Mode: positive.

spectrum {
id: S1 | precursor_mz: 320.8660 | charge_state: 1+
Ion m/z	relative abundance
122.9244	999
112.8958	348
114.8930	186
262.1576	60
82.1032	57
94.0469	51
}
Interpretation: Likely inorganic or metal-containing ion. Estimated probability 0.80. Observed at 0.3 min.

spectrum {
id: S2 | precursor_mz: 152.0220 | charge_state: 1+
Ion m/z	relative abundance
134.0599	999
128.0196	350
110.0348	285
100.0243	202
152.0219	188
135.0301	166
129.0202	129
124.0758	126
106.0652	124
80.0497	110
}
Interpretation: Best ion formula, uncertain: C4H7KN3O+. This ion alone may not settle the call. Observed at 0.3 min.

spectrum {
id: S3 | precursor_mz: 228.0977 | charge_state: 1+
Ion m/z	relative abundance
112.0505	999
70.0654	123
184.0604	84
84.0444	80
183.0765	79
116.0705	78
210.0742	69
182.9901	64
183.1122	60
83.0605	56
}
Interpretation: [M+H]+ of C9H13N3O4; best candidate, uncertain: Deoxycytidine, N=c1ccn(C2CC(O)C(CO)O2)c(O)n1. This spectrum alone may not be enough to confirm it. Estimated probability 0.55. Observed at 0.3 min.
Structure candidates for C9H13N3O4 [M+H]+, most likely first: Deoxycytidine, N=c1ccn(C2CC(O)C(CO)O2)c(O)n1, p=0.55 | something else, p=0.45
Assigned peaks: 184.0604: C8H10NO4+ loss of CH4N2 | 183.0765: C8H11N2O3+ loss of CH3NO | 116.0705: C5H10NO2+ | 112.0505: C4H6N3O+ | 84.0444: C4H6NO+ | 83.0605: C4H7N2+ | 70.0654: C4H8N+

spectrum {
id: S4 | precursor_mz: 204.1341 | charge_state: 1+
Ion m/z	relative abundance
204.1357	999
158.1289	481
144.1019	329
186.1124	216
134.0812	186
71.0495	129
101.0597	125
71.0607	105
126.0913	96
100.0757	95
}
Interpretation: Ion C8H18N3O3+, likely [M+H]+ of C8H17N3O3; structure open. Estimated probability 0.78. Observed at 0.4 min.
Assigned peaks: 204.1357: C8H18N3O3+ (precursor) | 158.1289: C7H16N3O+ loss of CH2O2 | 144.1019: C7H14NO2+ loss of CH4N2O | 134.0812: C5H12NO3+ loss of C3H6N2 | 126.0913: C7H12NO+ loss of CH6N2O2 | 101.0597: C5H9O2+ | 100.0757: C5H10NO+ | 71.0607: C3H7N2+ | 71.0495: C4H7O+

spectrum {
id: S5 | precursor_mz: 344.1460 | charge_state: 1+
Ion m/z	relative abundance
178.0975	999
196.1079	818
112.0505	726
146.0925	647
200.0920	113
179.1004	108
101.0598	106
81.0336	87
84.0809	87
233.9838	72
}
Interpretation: Fragments with one fitting formula: 146.0925 C5H12N3O2+, 112.0505 C4H6N3O+, 101.0598 C5H9O2+, 84.0809 C5H10N+, 81.0336 C5H5O+. Formula candidates: C15H26N3O2S2+ 0.41; C14H22N3O7+ 0.08. Observed at 0.4 min.

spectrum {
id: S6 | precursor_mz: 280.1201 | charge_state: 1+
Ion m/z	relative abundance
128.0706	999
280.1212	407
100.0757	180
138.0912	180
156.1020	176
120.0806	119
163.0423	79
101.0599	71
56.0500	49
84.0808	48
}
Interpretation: Fragments with one fitting formula: 156.1020 C8H14NO2+, 138.0912 C8H12NO+, 128.0706 C6H10NO2+, 120.0806 C8H10N+, 101.0599 C5H9O2+, 100.0757 C5H10NO+. Observed at 0.5 min.

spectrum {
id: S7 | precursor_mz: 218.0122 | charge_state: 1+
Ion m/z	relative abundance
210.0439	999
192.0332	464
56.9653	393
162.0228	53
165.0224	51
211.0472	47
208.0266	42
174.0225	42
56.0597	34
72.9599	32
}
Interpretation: Probably not a sample metabolite as such: calcium adduct ion, CaC9H8NO3+. Estimated probability 0.92. Observed at 1.3 min.

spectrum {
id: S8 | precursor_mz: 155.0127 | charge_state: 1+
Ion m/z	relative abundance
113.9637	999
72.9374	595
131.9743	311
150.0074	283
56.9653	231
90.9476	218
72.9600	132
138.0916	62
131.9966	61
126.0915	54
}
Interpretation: Likely inorganic or metal-containing ion. Estimated probability 0.80. Observed at 1.4 min.

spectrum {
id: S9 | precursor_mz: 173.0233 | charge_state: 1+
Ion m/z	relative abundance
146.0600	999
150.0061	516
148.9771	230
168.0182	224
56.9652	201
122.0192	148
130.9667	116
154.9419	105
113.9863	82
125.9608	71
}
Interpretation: Probably not a sample metabolite as such: calcium adduct ion, CaC4H9N2O3+. Estimated probability 0.72. Observed at 1.4 min.

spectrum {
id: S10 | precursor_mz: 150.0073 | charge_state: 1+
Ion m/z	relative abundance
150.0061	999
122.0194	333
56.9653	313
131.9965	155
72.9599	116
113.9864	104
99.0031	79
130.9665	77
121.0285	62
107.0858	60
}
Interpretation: Mass differences fit H2O to 131.9965, 2 H2O to 113.9864. Observed at 1.4 min.

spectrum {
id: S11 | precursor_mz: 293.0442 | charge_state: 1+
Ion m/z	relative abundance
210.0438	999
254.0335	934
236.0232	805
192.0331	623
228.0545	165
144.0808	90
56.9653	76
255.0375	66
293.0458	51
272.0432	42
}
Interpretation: Probably not a sample metabolite as such: calcium adduct ion, CaC11H13N2O5+. Estimated probability 0.75. Observed at 1.4 min.

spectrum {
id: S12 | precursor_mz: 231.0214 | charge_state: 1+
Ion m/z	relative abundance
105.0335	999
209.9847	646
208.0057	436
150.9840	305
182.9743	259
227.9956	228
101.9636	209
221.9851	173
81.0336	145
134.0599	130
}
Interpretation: Unassigned. Observed at 1.4 min.

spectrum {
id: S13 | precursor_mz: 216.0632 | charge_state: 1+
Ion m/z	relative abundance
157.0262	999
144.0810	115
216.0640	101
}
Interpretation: Best ion formula, uncertain: C10H11NNaO3+. This scan alone may not settle the call. Estimated probability 0.83. Observed at 1.9 min.
Assigned peaks: 216.0640: C10H11NNaO3+ (precursor) | 157.0262: C8H6NaO2+ loss of C2H5NO

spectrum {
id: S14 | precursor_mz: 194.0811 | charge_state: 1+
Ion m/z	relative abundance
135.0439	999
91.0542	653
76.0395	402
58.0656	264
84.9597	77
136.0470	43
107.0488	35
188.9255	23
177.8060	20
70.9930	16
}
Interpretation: [M+H]+ of C10H11NO3, probably Phenylacetylglycine, O=C(O)CNC(=O)Cc1ccccc1. Likely class: Carboxylic acids and derivatives. Estimated probability 0.90. Observed at 1.9 min.
Structure candidates for C10H11NO3 [M+H]+, most likely first: Phenylacetylglycine, O=C(O)CNC(=O)Cc1ccccc1, p=0.90 | something else, p=0.10
Assigned peaks: 135.0439: C8H7O2+ loss of C2H5NO | 91.0542: C7H7+ benzyl/tropylium | 76.0395: C2H6NO2+ | 58.0656: C3H8N+

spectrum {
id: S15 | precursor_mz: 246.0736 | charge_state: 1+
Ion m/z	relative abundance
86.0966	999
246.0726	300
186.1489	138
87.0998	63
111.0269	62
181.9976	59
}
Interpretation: Fragments with one fitting formula: 86.0966 C5H12N+. Often a marker: 86.0966 (leucine or isoleucine immonium); isomers are possible. Formula candidates: C6H17NO7P+ 0.29. Observed at 1.9 min.

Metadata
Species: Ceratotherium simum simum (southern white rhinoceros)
Acquired on: Q Exactive
Sex: female
Setting: zoo
Health: healthy
Method: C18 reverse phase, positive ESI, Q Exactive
Latitude and longitude as deposited: 32.88 N, 117.23 W
Material: feces
Extract: methanol-water (1:1)
Project: SD Zoo - Rhino fecal samples 2019
